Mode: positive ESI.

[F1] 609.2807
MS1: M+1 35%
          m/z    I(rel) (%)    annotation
     195.1161            16     C15H15+
     236.0861            10
     366.2040            14
     368.2367            10    C27H30N+
     397.2271            67  C27H29N2O+
     398.2701            97  C25H36NO3+
     437.2235            12
     448.2358            78
     449.2225           100 C30H29N2O2+
     578.3621            37
Call: Tentatively Reserpine, COC(=O)C1C2CC3c4[nH]c5cc(OC)ccc5c4CCN3CC2CC(OC(=O)c2cc(OC)c(OC)c(OC)c2)C1OC (C33H40N2O9, [M+H]+). A better scan would help confirm this. Retention time: 46.2 min. Energy setting: 35.
Structure candidates for C33H40N2O9 [M+H]+, most likely first: Reserpine, COC(=O)C1C2CC3c4[nH]c5cc(OC)ccc5c4CCN3CC2CC(OC(=O)c2cc(OC)c(OC)c(OC)c2)C1OC: 0.52; Methoserpidine, COC(=O)C1C2CC3c4[nH]c5ccc(OC)cc5c4CCN3CC2CC(OC(=O)c2cc(OC)c(OC)c(OC)c2)C1OC: 0.07; not listed: 0.41

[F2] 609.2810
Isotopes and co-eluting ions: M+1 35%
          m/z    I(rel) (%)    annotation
     195.1139            17 C10H15N2O2+
     366.2382            12
     397.2238            65
     398.1949           100  C23H28NO5+
     436.2688            11
     437.2682            11
     448.2021            74
     449.2067            94
     577.4802            10
     578.4008            32
Call: Tentatively Reserpine, COC(=O)C1C2CC3c4[nH]c5cc(OC)ccc5c4CCN3CC2CC(OC(=O)c2cc(OC)c(OC)c(OC)c2)C1OC (C33H40N2O9, [M+H]+). A better scan would help confirm this. Retention time: 46.2 min. Energy setting: 35.
Structure candidates for C33H40N2O9 [M+H]+, most likely first: Reserpine, COC(=O)C1C2CC3c4[nH]c5cc(OC)ccc5c4CCN3CC2CC(OC(=O)c2cc(OC)c(OC)c(OC)c2)C1OC: 0.52; Methoserpidine, COC(=O)C1C2CC3c4[nH]c5ccc(OC)cc5c4CCN3CC2CC(OC(=O)c2cc(OC)c(OC)c(OC)c2)C1OC: 0.07; not listed: 0.41

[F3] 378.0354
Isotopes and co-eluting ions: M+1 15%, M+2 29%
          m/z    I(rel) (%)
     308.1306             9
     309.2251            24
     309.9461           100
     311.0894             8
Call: Likely inorganic or metal-containing ion. A better scan would help confirm this. Retention time: 46.2 min. Energy setting: 35.

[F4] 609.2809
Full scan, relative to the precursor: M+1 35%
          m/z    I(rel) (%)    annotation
     195.0049            20
     365.2539            11
     366.2135            14  C16H32NO8+
     397.2606            72
     398.2479            99   C28H32NO+
     436.2423            13
     437.1797            13   C22H29O9+
     448.2563            84
     449.2245           100
     578.2644            37
Call: Tentatively Reserpine, COC(=O)C1C2CC3c4[nH]c5cc(OC)ccc5c4CCN3CC2CC(OC(=O)c2cc(OC)c(OC)c(OC)c2)C1OC (C33H40N2O9, [M+H]+). A better scan would help confirm this. Retention time: 46.2 min. Energy setting: 35.
Structure candidates for C33H40N2O9 [M+H]+, most likely first: Reserpine, COC(=O)C1C2CC3c4[nH]c5cc(OC)ccc5c4CCN3CC2CC(OC(=O)c2cc(OC)c(OC)c(OC)c2)C1OC: 0.52; Methoserpidine, COC(=O)C1C2CC3c4[nH]c5ccc(OC)cc5c4CCN3CC2CC(OC(=O)c2cc(OC)c(OC)c(OC)c2)C1OC: 0.07; not listed: 0.41

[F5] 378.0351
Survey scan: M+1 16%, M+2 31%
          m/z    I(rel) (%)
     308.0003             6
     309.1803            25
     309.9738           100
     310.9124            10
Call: Likely inorganic or metal-containing ion. Retention time: 46.2 min. Energy setting: 35.

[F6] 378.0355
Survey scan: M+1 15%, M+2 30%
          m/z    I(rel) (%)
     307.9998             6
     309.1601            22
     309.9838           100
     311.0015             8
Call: Likely inorganic or metal-containing ion. A better scan would help confirm this. Retention time: 46.3 min. Energy setting: 35.

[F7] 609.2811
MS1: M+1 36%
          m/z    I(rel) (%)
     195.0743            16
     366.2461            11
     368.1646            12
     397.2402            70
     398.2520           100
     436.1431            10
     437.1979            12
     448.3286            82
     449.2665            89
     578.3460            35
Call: Tentative composition C33H41N2O9+. A better scan would help confirm this. Retention time: 46.3 min. Energy setting: 35.

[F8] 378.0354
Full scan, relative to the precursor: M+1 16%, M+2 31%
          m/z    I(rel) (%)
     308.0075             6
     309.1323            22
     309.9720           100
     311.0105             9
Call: Likely inorganic or metal-containing ion. A better scan would help confirm this. Retention time: 46.3 min. Energy setting: 35.

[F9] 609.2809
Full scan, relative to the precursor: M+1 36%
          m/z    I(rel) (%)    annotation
     195.1293            20
     366.2601            15
     369.1880            11
     397.2435            66
     398.2414           100
     436.2505            10
     437.1785            12   C22H29O9+
     448.2219            72
     449.2200            93
     578.3851            32
Call: Tentatively Reserpine, COC(=O)C1C2CC3c4[nH]c5cc(OC)ccc5c4CCN3CC2CC(OC(=O)c2cc(OC)c(OC)c(OC)c2)C1OC (C33H40N2O9, [M+H]+). A better scan would help confirm this. Retention time: 46.3 min. Energy setting: 35.
Structure candidates for C33H40N2O9 [M+H]+, most likely first: Reserpine, COC(=O)C1C2CC3c4[nH]c5cc(OC)ccc5c4CCN3CC2CC(OC(=O)c2cc(OC)c(OC)c(OC)c2)C1OC: 0.53; Methoserpidine, COC(=O)C1C2CC3c4[nH]c5ccc(OC)cc5c4CCN3CC2CC(OC(=O)c2cc(OC)c(OC)c(OC)c2)C1OC: 0.22; not listed: 0.25

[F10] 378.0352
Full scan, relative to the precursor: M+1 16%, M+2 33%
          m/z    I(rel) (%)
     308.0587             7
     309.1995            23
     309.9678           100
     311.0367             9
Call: Likely inorganic or metal-containing ion. A better scan would help confirm this. Retention time: 46.3 min. Energy setting: 35.

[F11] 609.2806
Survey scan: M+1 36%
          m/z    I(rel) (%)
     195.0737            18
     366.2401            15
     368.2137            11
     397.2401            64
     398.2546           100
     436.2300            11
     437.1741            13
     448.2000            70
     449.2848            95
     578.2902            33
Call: Tentative composition C33H41N2O9+. A better scan would help confirm this. Retention time: 46.4 min. Energy setting: 35.

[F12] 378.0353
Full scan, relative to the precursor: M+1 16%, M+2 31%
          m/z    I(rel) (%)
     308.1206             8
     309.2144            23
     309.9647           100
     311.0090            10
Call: Likely inorganic or metal-containing ion. A better scan would help confirm this. Retention time: 46.4 min. Energy setting: 35.

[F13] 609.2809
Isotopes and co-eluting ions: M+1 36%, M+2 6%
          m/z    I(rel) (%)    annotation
     195.1469            16
     366.2435            14  C24H32NO2+
     369.2585             9
     397.2354            60
     398.2274           100
     436.1988            10  C22H30NO8+
     437.1253            13   C24H21O8+
     448.2098            69  C27H30NO5+
     449.2377            98
     578.2999            38
Call: Tentative composition C33H41N2O9+. A better scan would help confirm this. Retention time: 46.4 min. Energy setting: 35.

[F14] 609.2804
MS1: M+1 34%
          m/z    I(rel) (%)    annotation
     195.1282            18
     366.2420            12  C24H32NO2+
     368.2437             9  C20H34NO5+
     397.2216            66
     398.2363            94
     436.3555            13
     437.3175            11
     448.1983            67  C23H30NO8+
     449.1760           100   C30H25O4+
     578.3194            33
Call: Tentatively Reserpine, COC(=O)C1C2CC3c4[nH]c5cc(OC)ccc5c4CCN3CC2CC(OC(=O)c2cc(OC)c(OC)c(OC)c2)C1OC (C33H40N2O9, [M+H]+). A better scan would help confirm this. Retention time: 46.4 min. Energy setting: 35.
Structure candidates for C33H40N2O9 [M+H]+, most likely first: Reserpine, COC(=O)C1C2CC3c4[nH]c5cc(OC)ccc5c4CCN3CC2CC(OC(=O)c2cc(OC)c(OC)c(OC)c2)C1OC: 0.53; Methoserpidine, COC(=O)C1C2CC3c4[nH]c5ccc(OC)cc5c4CCN3CC2CC(OC(=O)c2cc(OC)c(OC)c(OC)c2)C1OC: 0.22; not listed: 0.25

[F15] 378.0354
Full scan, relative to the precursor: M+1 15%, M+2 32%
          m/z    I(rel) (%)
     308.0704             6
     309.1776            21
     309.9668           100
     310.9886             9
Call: Likely inorganic or metal-containing ion. A better scan would help confirm this. Retention time: 46.5 min. Energy setting: 35.

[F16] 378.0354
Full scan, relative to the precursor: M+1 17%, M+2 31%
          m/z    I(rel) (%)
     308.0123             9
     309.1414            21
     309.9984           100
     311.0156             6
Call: Likely inorganic or metal-containing ion. A better scan would help confirm this. Retention time: 46.5 min. Energy setting: 35.

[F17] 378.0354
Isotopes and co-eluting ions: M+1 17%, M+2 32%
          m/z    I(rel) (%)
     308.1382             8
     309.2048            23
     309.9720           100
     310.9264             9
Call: Likely inorganic or metal-containing ion. Retention time: 46.6 min. Energy setting: 35.

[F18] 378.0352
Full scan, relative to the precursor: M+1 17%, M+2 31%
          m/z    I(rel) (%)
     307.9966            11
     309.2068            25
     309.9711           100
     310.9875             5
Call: Likely inorganic or metal-containing ion. Retention time: 46.6 min. Energy setting: 35.

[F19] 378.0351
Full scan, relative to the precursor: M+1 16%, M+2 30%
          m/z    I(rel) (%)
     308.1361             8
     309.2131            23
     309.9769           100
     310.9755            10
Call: Likely inorganic or metal-containing ion. A better scan would help confirm this. Retention time: 46.6 min. Energy setting: 35.

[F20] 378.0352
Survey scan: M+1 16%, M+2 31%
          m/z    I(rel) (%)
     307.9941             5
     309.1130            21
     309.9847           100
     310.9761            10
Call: Likely inorganic or metal-containing ion. A better scan would help confirm this. Retention time: 46.6 min. Energy setting: 35.

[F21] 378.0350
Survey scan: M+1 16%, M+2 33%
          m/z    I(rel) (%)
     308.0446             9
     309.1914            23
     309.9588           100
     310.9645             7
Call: Likely inorganic or metal-containing ion. Retention time: 46.7 min. Energy setting: 35.

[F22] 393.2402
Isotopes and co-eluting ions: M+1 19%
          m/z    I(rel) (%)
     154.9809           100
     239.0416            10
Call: Tentative composition C19H38O6P+. A better scan would help confirm this. Much of the strong signal is not assigned to this ion. Retention time: 46.7 min. Energy setting: 35.

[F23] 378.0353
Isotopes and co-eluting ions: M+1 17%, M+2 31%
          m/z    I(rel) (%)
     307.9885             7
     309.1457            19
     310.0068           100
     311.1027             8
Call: Likely inorganic or metal-containing ion. A better scan would help confirm this. Retention time: 46.7 min. Energy setting: 35.

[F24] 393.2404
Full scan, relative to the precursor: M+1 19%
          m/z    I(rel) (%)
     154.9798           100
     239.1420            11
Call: Tentative composition C19H38O6P+. A better scan would help confirm this. Much of the strong signal is not assigned to this ion. Retention time: 46.8 min. Energy setting: 35.

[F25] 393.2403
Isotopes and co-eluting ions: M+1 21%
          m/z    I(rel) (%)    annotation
     154.9895           100    C6H4O3P+
     239.0871            11
Call: Tentative composition C19H38O6P+. A better scan would help confirm this. Retention time: 46.8 min. Energy setting: 35.
Structure candidates for C19H37O6P [M+H]+, most likely first: CPA(16:0/0:0), CCCCCCCCCCCCCCCC(=O)OCC1COP(=O)(O)O1: 0.25; not listed: 0.75

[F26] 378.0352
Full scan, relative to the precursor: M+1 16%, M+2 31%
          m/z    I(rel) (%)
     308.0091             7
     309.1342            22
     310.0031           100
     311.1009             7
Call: Likely inorganic or metal-containing ion. A better scan would help confirm this. Retention time: 46.8 min. Energy setting: 35.

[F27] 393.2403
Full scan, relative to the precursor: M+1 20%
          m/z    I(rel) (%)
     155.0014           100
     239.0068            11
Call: Tentative composition C19H38O6P+. A better scan would help confirm this. Much of the strong signal is not assigned to this ion. Retention time: 46.8 min. Energy setting: 35.

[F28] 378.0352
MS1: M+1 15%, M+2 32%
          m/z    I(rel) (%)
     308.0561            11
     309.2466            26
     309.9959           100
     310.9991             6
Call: Likely inorganic or metal-containing ion. A better scan would help confirm this. Retention time: 46.8 min. Energy setting: 35.

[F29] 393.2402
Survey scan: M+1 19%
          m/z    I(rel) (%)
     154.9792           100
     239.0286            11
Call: Tentative composition C19H38O6P+. A better scan would help confirm this. Much of the strong signal is not assigned to this ion. Retention time: 46.9 min. Energy setting: 35.

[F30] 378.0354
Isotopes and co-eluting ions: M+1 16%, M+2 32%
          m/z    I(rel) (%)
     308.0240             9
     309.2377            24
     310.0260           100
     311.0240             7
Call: Likely inorganic or metal-containing ion. A better scan would help confirm this. Retention time: 46.9 min. Energy setting: 35.

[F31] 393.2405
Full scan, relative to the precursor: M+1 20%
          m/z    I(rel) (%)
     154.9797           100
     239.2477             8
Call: Tentative composition C19H38O6P+. A better scan would help confirm this. Much of the strong signal is not assigned to this ion. Retention time: 46.9 min. Energy setting: 35.

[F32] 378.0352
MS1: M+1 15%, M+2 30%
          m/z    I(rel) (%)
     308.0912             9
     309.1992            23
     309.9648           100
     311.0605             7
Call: Likely inorganic or metal-containing ion. Retention time: 46.9 min. Energy setting: 35.

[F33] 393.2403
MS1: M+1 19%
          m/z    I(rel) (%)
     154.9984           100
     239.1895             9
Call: Tentative composition C19H38O6P+. A better scan would help confirm this. Retention time: 46.9 min. Energy setting: 35.

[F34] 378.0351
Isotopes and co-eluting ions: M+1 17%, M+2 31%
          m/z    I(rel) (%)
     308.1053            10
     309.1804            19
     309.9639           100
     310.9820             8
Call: Likely inorganic or metal-containing ion. A better scan would help confirm this. Retention time: 46.9 min. Energy setting: 35.

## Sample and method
Listed for the study as a whole: Jatropha curcas, blank sample
Acquired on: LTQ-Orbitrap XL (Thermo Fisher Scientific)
Run details: organism: Jatropha curcas; tissue: fruit; isolate: KDRI2022_SE15_JC0003; dev stage: stage 3
Title: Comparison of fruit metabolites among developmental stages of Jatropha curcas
